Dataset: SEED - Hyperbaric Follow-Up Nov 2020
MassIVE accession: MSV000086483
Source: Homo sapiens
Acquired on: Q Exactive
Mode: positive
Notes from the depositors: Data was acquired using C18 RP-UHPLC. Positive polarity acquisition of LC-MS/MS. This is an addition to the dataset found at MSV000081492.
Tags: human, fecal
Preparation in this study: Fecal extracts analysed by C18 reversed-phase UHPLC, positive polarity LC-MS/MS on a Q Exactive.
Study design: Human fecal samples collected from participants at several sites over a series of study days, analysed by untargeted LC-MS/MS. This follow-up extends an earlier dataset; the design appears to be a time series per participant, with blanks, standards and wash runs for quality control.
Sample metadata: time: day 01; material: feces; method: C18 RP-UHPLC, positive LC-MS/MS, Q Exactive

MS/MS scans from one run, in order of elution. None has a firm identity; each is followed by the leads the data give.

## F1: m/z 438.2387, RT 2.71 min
58.9997:57
70.0658:101 <C4H8N+>
72.0817:187 <C4H10N+>
73.0235:58
84.0814:154 <C5H10N+>
91.8866:93
120.0810:278 <C8H10N+>
129.1021:165 <C6H13N2O+>
155.1182:338 <C8H15N2O+>
161.9627:61
215.1398:74 <C10H19N2O3+>
279.1895:68
281.9302:69
368.9166:78
421.2115:203
438.2388:999 <precursor>
ID: Best ion formula, uncertain: C25H32N3O4+. The call may need more than this one scan. (p = 0.68).
Chance of each structure for C25H31N3O4 [M+H]+: Lunarine, O=C1CCC23C=CC(=O)NCCCCNCCCNC(=O)C=Cc4ccc(c2c4)OC3C1 (53%); O=C1CCC23C=CC(=O)NCCCNCCCCNC(=O)C=Cc4ccc(c2c4)OC3C1 (7%); not listed (40%)

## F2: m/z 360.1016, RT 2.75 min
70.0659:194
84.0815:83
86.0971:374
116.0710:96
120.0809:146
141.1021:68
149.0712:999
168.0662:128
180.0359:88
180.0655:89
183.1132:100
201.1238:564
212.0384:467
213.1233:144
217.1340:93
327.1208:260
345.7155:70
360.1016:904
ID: Small ions: 168.0662 C8H10NO3+, 120.0809 C8H10N+, 116.0710 C5H10NO2+, 86.0971 C5H12N+. Often a marker: 86.0971 (leucine or isoleucine immonium); isomers are possible.

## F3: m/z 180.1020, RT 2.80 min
82.0947:11
110.0969:27 <C7H12N+ (C3H2O2 lost)>
113.0564:10
120.0811:104 <C8H10N+ (C2H4O2 lost)>
121.0889:66 <C8H11N+•>
134.0966:20 <C9H12N+ (CH2O2 lost)>
136.1122:21 <C9H14N+ (CO2 lost)>
138.0913:144 <C8H12NO+ (C2H2O lost)>
153.8217:12
159.2006:11
162.0913:42 <C10H12NO+ (H2O lost)>
165.0119:208
174.9848:25
180.1021:999 <precursor>
ID: The ion is C10H14NO2+. (p = 0.99)

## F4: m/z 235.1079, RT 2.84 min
147.0916:140 <C9H11N2+ (C3H4O3 lost)>
173.0716:33 <C10H9N2O+ (C2H6O2 lost)>
177.0928:30
189.1027:140 <C11H13N2O+ (CH2O2 lost)>
191.0817:544 <C10H11N2O2+ (C2H4O lost)>
217.0973:738 <C12H13N2O2+ (H2O lost)>
217.1190:37
235.1081:999 <precursor>
ID: [M+H]+ of C12H14N2O3; best candidate, uncertain: 4-(2-hydroxyethyl)-6,7-dimethyl-1H-quinoxaline-2,3-dione, Cc1cc2[nH]c(=O)c(=O)n(CCO)c2cc1C. (p = 0.55).
Chance of each structure for C12H14N2O3 [M+H]+: 4-(2-hydroxyethyl)-6,7-dimethyl-1H-quinoxaline-2,3-dione, Cc1cc2[nH]c(=O)c(=O)n(CCO)c2cc1C (55%); not listed (45%)

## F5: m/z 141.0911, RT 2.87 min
55.0551:84 <C4H7+ (C4H6O2 lost)>
67.0550:194 <C5H7+ (C3H6O2 lost)>
70.0659:74
80.0675:68
81.0705:110 <C6H9+ (C2H4O2 lost)>
85.0291:430 <C4H5O2+ (C4H8 lost)>
95.0499:210 <C6H7O+ (C2H6O lost)>
95.0861:999 <C7H11+ (CH2O2 lost)>
97.0656:92 <C6H9O+ (C2H4O lost)>
99.0809:200 <C6H11O+ (C2H2O lost)>
100.0247:165
108.0001:70
111.9267:69
116.9721:105
123.0560:109
123.0804:594 <C8H11O+ (H2O lost)>
141.0911:336 <precursor>
ID: C8H13O2+; most likely C8H12O2 as [M+H]+. No structure assigned. (p = 0.84)

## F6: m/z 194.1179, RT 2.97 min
55.0551:50 <C4H7+ (C7H9NO2 lost)>
58.0660:151 <C3H8N+ (C8H8O2 lost)>
95.0863:25 <C7H11+ (C4H5NO2 lost)>
97.1017:79 <C7H13+ (C4H3NO2 lost)>
124.1124:90 <C8H14N+ (C3H2O2 lost)>
135.0443:441 <C8H7O2+ (C3H9N lost)>
138.1279:131 <C9H16N+ (C2O2 lost)>
152.1069:60 <C9H14NO+ (C2H2O lost)>
166.1225:66 <C10H16NO+ (CO lost)>
194.1177:999 <precursor>
ID: Best ion formula, uncertain: C11H16NO2+. (p = 0.87).
Chance of each structure for C11H15NO2 [M+H]+: 1,3-Benzodioxolylbutanamine, CCC(N)Cc1ccc2c(c1)OCO2 (15%); not listed (85%)

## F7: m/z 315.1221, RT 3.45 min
91.8902:61
107.0497:95 <C7H7O+>
123.0445:78 <C7H7O2+ (C11H12O3 lost)>
133.0493:46 <C5H9O4+ (C13H10O lost)>
138.1301:45
161.0597:67 <C10H9O2+ (C8H10O3 lost)>
195.0811:158 <C14H11O+ (C4H8O4 lost)>
223.0754:401 <C15H11O2+ (C3H8O3 lost)>
237.0920:61 <C16H13O2+ (C2H6O3 lost)>
255.1019:999 <C16H15O3+ (C2H4O2 lost)>
255.1269:80
261.2046:50
279.1008:71
297.1123:309 <C18H17O4+ (H2O lost)>
ID: C18H19O5+; most likely C18H18O5 as [M+H]+. No structure assigned. (p = 0.73)

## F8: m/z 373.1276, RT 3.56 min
123.0418:44
137.0598:71 <C8H9O2+>
219.0658:41 <C12H11O4+ (C8H10O3 lost)>
253.0867:45 <C16H13O3+ (C4H8O4 lost)>
271.0965:91 <C16H15O4+ (C4H6O3 lost)>
281.0814:197 <C17H13O4+ (C3H8O3 lost)>
285.1109:51
298.0850:56
313.1072:723 <C18H17O5+ (C2H4O2 lost)>
327.1226:74
355.1180:999 <C20H19O6+ (H2O lost)>
ID: C20H21O7+; most likely C20H20O7 as [M+H]+. No structure assigned. (p = 0.87)

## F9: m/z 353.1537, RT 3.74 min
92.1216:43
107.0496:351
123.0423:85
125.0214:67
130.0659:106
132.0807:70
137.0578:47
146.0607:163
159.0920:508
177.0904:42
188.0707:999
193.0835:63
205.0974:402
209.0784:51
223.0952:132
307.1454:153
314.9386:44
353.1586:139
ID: Small ions: 159.0920 C10H11N2+, 132.0807 C9H10N+, 130.0659 C9H8N+, 107.0496 C7H7O+. Often a marker: 159.0920 (tryptophan immonium); isomers are possible.

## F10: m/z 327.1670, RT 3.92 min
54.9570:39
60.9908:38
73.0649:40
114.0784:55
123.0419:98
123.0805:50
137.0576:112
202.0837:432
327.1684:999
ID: Small ions: 123.0805 C8H11O+, 73.0649 C4H9O+.

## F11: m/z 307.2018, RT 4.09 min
122.0969:320 <C8H12N+ (C9H15NO3 lost)>
126.0916:84 <C7H12NO+ (C10H15NO2 lost)>
164.1075:119 <C10H14NO+ (C7H13NO2 lost)>
182.1178:999 <C10H16NO2+ (C7H11NO lost)>
247.1803:174 <C15H23N2O+ (C2H4O2 lost)>
307.2027:90 <precursor>
ID: Best ion formula, uncertain: C17H27N2O3+. (p = 0.51)

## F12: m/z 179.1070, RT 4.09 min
69.0342:58 <C4H5O+ (C7H10O lost)>
93.0703:59 <C7H9+ (C4H6O2 lost)>
95.0861:171 <C7H11+ (C4H4O2 lost)>
105.0704:79 <C8H9+ (C3H6O2 lost)>
109.0656:50 <C7H9O+ (C4H6O lost)>
109.1016:95 <C8H13+ (C3H2O2 lost)>
119.0860:130 <C9H11+ (C2H4O2 lost)>
121.0654:70 <C8H9O+ (C3H6O lost)>
121.1013:140 <C9H13+ (C2H2O2 lost)>
123.0808:62 <C8H11O+ (C3H4O lost)>
133.1016:252 <C10H13+ (CH2O2 lost)>
136.0882:88
137.0596:61 <C8H9O2+ (C3H6 lost)>
137.0963:999 <C9H13O+ (C2H2O lost)>
151.1119:82 <C10H15O+ (CO lost)>
161.0961:371 <C11H13O+ (H2O lost)>
161.1328:54
179.1066:980 <precursor>
ID: C11H15O2+; most likely C11H14O2 as [M+H]+. No structure assigned. Likely class: Organooxygen compounds. (p = 0.84).
Chance of each structure for C11H14O2 [M+H]+: 3-acetyl-2,4,4-trimethylcyclohexa-2,5-dien-1-one, CC(=O)C1=C(C)C(=O)C=CC1(C)C (16%); 2,6-dimethyl-6-(2-oxopropyl)cyclohexa-2,4-dien-1-one, CC(=O)CC1(C)C=CC=C(C)C1=O (10%); 5-acetyl-4,6,6-trimethylcyclohexa-2,4-dien-1-one, CC(=O)C1=C(C)C=CC(=O)C1(C)C (7%); not listed (67%)

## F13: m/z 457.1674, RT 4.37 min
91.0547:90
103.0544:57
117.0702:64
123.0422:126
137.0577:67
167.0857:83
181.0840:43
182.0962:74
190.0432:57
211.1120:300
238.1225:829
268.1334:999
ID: Small ions: 117.0702 C9H9+, 103.0544 C8H7+, 91.0547 C7H7+.

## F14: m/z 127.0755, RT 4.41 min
55.0550:69 <C4H7+ (C3H4O2 lost)>
57.0343:102 <C3H5O+ (C4H6O lost)>
57.9357:49
67.0550:121 <C5H7+ (C2H4O2 lost)>
67.9355:41
69.0707:81 <C5H9+ (C2H2O2 lost)>
71.0499:162 <C4H7O+ (C3H4O lost)>
79.0551:219 <C6H7+ (CH4O2 lost)>
81.0705:999 <C6H9+ (CH2O2 lost)>
83.0499:108 <C5H7O+ (C2H4O lost)>
84.9604:55
85.0656:188 <C5H9O+ (C2H2O lost)>
95.0495:55 <C6H7O+ (CH4O lost)>
99.0809:56 <C6H11O+ (CO lost)>
109.0653:880 <C7H9O+ (H2O lost)>
109.1016:115
127.0757:766 <precursor>
ID: C7H11O2+; most likely C7H10O2 as [M+H]+. No structure assigned. (p = 0.90).
Chance of each structure for C7H10O2 [M+H]+: 2-methylhex-2-enedial, CC(C=O)=CCCC=O (11%); not listed (89%)

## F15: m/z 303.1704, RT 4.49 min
124.0760:59 <C7H10NO+ (C10H13NO2 lost)>
148.0758:49 <C9H10NO+ (C8H13NO2 lost)>
166.0864:120 <C9H12NO2+ (C8H11NO lost)>
180.1020:152 <C10H14NO2+ (C7H9NO lost)>
230.1405:37
243.1494:792 <C15H19N2O+ (C2H4O2 lost)>
285.1600:41 <C17H21N2O2+ (H2O lost)>
303.1704:999 <precursor>
ID: Tentatively CCC1=C(C)C(=O)NC1=Cc1[nH]c(C)c(CCC(=O)O)c1C or a related isomer (C17H22N2O3, [M+H]+). Likely class: Tetrapyrroles and derivatives. (p = 0.52).
Chance of each structure for C17H22N2O3 [M+H]+: CCC1=C(C)C(=O)NC1=Cc1[nH]c(C)c(CCC(=O)O)c1C (29%); CCC1=C(CC)C(=Cc2[nH]cc(CCC(=O)O)c2C)NC1=O (5%); CCC1=C(C)C(=O)NC1=Cc1cc(C)c(CCCC(=O)O)[nH]1 (4%); not listed (62%)

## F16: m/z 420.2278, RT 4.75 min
97.0652:68 <C6H9O+>
99.0447:54 <C5H7O2+>
130.0656:334 <C9H8N+>
166.0865:539 <C9H12NO2+>
180.1022:92 <C10H14NO2+>
291.1707:121 <C16H23N2O3+ (C9H7N lost)>
295.1106:50
295.1443:999 <C18H19N2O2+ (C7H11NO lost)>
303.1712:44 <C17H23N2O3+ (C8H7N lost)>
ID: Best ion formula, uncertain: C25H30N3O3+. (p = 0.61)

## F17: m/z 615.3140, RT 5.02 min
91.8894:76
123.0416:67 <C5H8NaO2+>
146.0577:98 <C7H9NNaO+>
202.0842:697 <C10H13NNaO2+>
313.1523:999
313.1887:43
325.1534:327 <C17H22N2NaO3+>
543.4247:43
543.7543:49
605.7958:45
ID: [M+Na]+ of C33H44N4O6; best candidate, uncertain: Urobilinogen, CCC1=C(C)C(Cc2[nH]c(Cc3[nH]c(CC4NC(=O)C(C)=C4CC)c(C)c3CCC(=O)O)c(CCC(=O)O)c2C)NC1=O. Likely class: Tetrapyrroles and derivatives. (p = 0.61).
Chance of each structure for C33H44N4O6 [M+Na]+: Urobilinogen, CCC1=C(C)C(Cc2[nH]c(Cc3[nH]c(CC4NC(=O)C(C)=C4CC)c(C)c3CCC(=O)O)c(CCC(=O)O)c2C)NC1=O (61%); CCC1=C(C)C(Cc2[nH]c(Cc3[nH]c(CC4NC(=O)C(CC)=C4C)c(C)c3CCC(=O)O)c(CCC(=O)O)c2C)NC1=O (8%); not listed (31%)

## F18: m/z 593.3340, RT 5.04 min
124.0763:104 <C7H10NO+>
180.1021:999 <C10H14NO2+>
303.1707:472 <C17H23N2O3+>
ID: [M+H]+ of C33H44N4O6; best candidate, uncertain: Urobilinogen, CCC1=C(C)C(Cc2[nH]c(Cc3[nH]c(CC4NC(=O)C(C)=C4CC)c(C)c3CCC(=O)O)c(CCC(=O)O)c2C)NC1=O. (p = 0.69).
Chance of each structure for C33H44N4O6 [M+H]+: Urobilinogen, CCC1=C(C)C(Cc2[nH]c(Cc3[nH]c(CC4NC(=O)C(C)=C4CC)c(C)c3CCC(=O)O)c(CCC(=O)O)c2C)NC1=O (69%); CCC1=C(C)C(Cc2[nH]c(Cc3[nH]c(CC4NC(=O)C(CC)=C4C)c(C)c3CCC(=O)O)c(CCC(=O)O)c2C)NC1=O (6%); not listed (25%)

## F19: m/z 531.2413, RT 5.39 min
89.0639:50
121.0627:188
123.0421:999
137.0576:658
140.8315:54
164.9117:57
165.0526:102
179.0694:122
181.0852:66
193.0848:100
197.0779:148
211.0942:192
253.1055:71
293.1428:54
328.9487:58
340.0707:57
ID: No confident match or formula.

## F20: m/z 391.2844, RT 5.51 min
57.0709:134 <C4H9+>
71.0865:158 <C5H11+>
95.0869:48
97.1143:49
121.1020:51 <C9H13+>
145.1022:186 <C11H13+>
149.0235:999 <C8H5O3+>
149.1329:51 <C11H17+>
167.0343:80 <C8H7O4+>
233.0147:48
245.1550:53 <C16H21O2+ (C8H18O2 lost)>
309.2575:589
337.2542:102 <C24H33O+ (3 H2O lost)>
355.2643:284 <C24H35O2+ (2 H2O lost)>
373.2750:99 <C24H37O3+ (H2O lost)>
ID: Likely 12-Ketolithocholic acid, CC(CCC(=O)O)C1CCC2C3CCC4CC(O)CCC4(C)C3CC(=O)C12C or a close isomer (C24H38O4, [M+H]+). Likely class: Steroids and steroid derivatives. (p = 0.74).
Chance of each structure for C24H38O4 [M+H]+: 12-Ketolithocholic acid, CC(CCC(=O)O)C1CCC2C3CCC4CC(O)CCC4(C)C3CC(=O)C12C (28%); 3beta-Hydroxy-11-oxo-5beta-cholan-24-oic Acid, CC(CCC(=O)O)C1CCC2C3CCC4CC(O)CCC4(C)C3C(=O)CC12C (12%); 3alpha,7beta-Dihydroxy-5beta-chol-22-en-24-oic Acid, CC(C=CC(=O)O)C1CCC2C3C(O)CC4CC(O)CCC4(C)C3CCC12C (6%); 7beta-Hydroxy-12-oxo-5beta-cholan-24-oic Acid, CC(CCC(=O)O)C1CCC2C3C(O)CC4CCCCC4(C)C3CC(=O)C12C (5%); not listed (49%)

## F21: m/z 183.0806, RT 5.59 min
95.0862:80
105.0340:999 <C7H5O+ (C6H6 lost)>
123.0808:164
137.0964:41
183.0806:203 <precursor>
ID: Best ion formula, uncertain: C13H11O+. (p = 0.86)

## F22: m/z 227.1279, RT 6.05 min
69.0707:134 <C5H9+ (C7H10O4 lost)>
81.0705:166 <C6H9+ (C6H10O4 lost)>
95.0860:179 <C7H11+ (C5H8O4 lost)>
97.0653:131 <C6H9O+ (C6H10O3 lost)>
107.0857:161 <C8H11+ (C4H8O4 lost)>
109.0651:315 <C7H9O+ (C5H10O3 lost)>
109.1015:173 <C8H13+ (C4H6O4 lost)>
121.1015:372 <C9H13+ (C3H6O4 lost)>
123.0808:999 <C8H11O+ (C4H8O3 lost)>
123.1169:132 <C9H15+ (C3H4O4 lost)>
135.0808:108 <C9H11O+ (C3H8O3 lost)>
135.1173:104 <C10H15+ (C2H4O4 lost)>
149.0962:257 <C10H13O+ (C2H6O3 lost)>
151.1485:139
163.1120:128 <C11H15O+ (CH2O2 + H2O lost)>
169.0858:400 <C9H13O3+ (C3H6O lost)>
191.1072:126 <C12H15O2+ (2 H2O lost)>
227.1274:105 <precursor>
ID: C12H19O4+; most likely C12H18O4 as [M+H]+. No structure assigned. (p = 0.75)

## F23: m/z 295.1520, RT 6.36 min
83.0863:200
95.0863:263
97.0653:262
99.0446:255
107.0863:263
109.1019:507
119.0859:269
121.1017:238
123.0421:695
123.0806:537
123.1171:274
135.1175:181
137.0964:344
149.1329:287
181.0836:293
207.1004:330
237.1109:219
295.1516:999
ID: Tentative formulas, best first: C14H24NaO5+, score 0.11. Small ions: 149.1329 C11H17+, 137.0964 C9H13O+, 135.1175 C10H15+, 123.1171 C9H15+, 123.0806 C8H11O+, 121.1017 C9H13+, 119.0859 C9H11+, 109.1019 C8H13+, 107.0863 C8H11+, 99.0446 C5H7O2+, 97.0653 C6H9O+.

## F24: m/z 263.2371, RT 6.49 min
67.0551:248 <C5H7+ (C13H24O lost)>
69.0707:140 <C5H9+ (C13H22O lost)>
81.0707:519 <C6H9+ (C12H22O lost)>
93.0704:184 <C7H9+ (C11H22O lost)>
95.0862:674 <C7H11+ (C11H20O lost)>
107.0861:144 <C8H11+ (C10H20O lost)>
109.1018:380 <C8H13+ (C10H18O lost)>
119.0860:162 <C9H11+ (C9H20O lost)>
121.1017:349 <C9H13+ (C9H18O lost)>
123.1170:253 <C9H15+ (C9H16O lost)>
133.1020:234 <C10H13+ (C8H18O lost)>
135.1171:203 <C10H15+ (C8H16O lost)>
147.1169:202 <C11H15+ (C7H16O lost)>
149.1333:136 <C11H17+ (C7H14O lost)>
161.1326:175 <C12H17+ (C6H14O lost)>
175.1485:149 <C13H19+ (C5H12O lost)>
245.2268:682 <C18H29+ (H2O lost)>
263.2371:999 <precursor>
ID: The ion is C18H31O+. Likely class: Fatty Acyls. (p = 1.00)

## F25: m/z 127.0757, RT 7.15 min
53.0397:46 <C4H5+ (C3H6O2 lost)>
55.0552:41 <C4H7+ (C3H4O2 lost)>
57.0344:131 <C3H5O+ (C4H6O lost)>
57.9359:77
67.0552:86 <C5H7+ (C2H4O2 lost)>
69.0346:69 <C4H5O+ (C3H6O lost)>
69.0709:65 <C5H9+ (C2H2O2 lost)>
71.0498:153 <C4H7O+ (C3H4O lost)>
79.0549:224 <C6H7+ (CH4O2 lost)>
81.0706:999 <C6H9+ (CH2O2 lost)>
83.0494:115 <C5H7O+ (C2H4O lost)>
85.0293:42 <C4H5O2+ (C3H6 lost)>
85.0654:149 <C5H9O+ (C2H2O lost)>
99.0808:58 <C6H11O+ (CO lost)>
109.0653:742 <C7H9O+ (H2O lost)>
109.1020:84
116.9727:108
127.0758:739 <precursor>
ID: C7H11O2+; most likely C7H10O2 as [M+H]+. No structure assigned. (p = 0.90).
Chance of each structure for C7H10O2 [M+H]+: 2-methylhex-2-enedial, CC(C=O)=CCCC=O (11%); not listed (89%)
